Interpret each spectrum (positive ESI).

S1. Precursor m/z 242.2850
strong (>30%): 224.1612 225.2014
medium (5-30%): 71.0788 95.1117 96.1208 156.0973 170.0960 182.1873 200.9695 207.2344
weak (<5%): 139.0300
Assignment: Best ion formula, uncertain: C16H36N+. Some main peaks are unassigned, so the spectrum may be mixed. It comes off at 5.5 min.

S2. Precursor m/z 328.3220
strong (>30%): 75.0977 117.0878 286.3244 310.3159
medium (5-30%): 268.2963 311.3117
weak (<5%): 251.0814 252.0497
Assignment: Best ion formula, uncertain: C20H42NO2+. Some main peaks are unassigned, so the spectrum may be mixed. It comes off at 32.3 min.

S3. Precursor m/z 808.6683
strong (>30%): 749.6321 [C46H85O7+ (C2H5NO lost)] 790.7339
medium (5-30%): 625.6632 628.6714 667.6953 748.5714
weak (<5%): 390.3484 391.3532 789.8667
Assignment: Tentatively the lipid HexCer 42:2;O3 (C48H91NO9, [M+H-H2O]+). (p = 0.51). It comes off at 22.8 min.

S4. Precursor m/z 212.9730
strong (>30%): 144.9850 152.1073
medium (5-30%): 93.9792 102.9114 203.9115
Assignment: Likely inorganic or metal-containing ion. (p = 0.65). It comes off at 2.8 min.

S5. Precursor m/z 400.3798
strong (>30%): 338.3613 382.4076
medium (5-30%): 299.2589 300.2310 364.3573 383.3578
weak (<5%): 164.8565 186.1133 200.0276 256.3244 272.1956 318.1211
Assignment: Best ion formula, uncertain: C24H50NO3+. It comes off at 9.6 min.

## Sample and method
Source: Homo sapiens
MS platform: LTQ Orbitrap Velos
Time: 48 h
Strain: HEK293T
Material: cells
Dataset: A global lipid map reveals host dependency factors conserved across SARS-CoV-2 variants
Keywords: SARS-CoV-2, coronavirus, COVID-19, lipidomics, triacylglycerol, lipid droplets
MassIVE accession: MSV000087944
